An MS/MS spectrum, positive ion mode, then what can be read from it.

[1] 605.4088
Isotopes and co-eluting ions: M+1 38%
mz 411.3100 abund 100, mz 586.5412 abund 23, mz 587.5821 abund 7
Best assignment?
Candidate ion formulas, none certain: C32H61O8S+, score 0.21. RT 97.1 min. CE 35.

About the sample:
Listed for the study as a whole: Petroselinum crispum, blank sample
Instrument: LTQ-FT (Thermo Fisher Scientific)
Sample metadata: cultivar: Paramount; treatment: cultivation shelf grown, 15N labeled; organism: Petroselinum crispum; tissue: root
Data set: LC-MS analysis of parsley
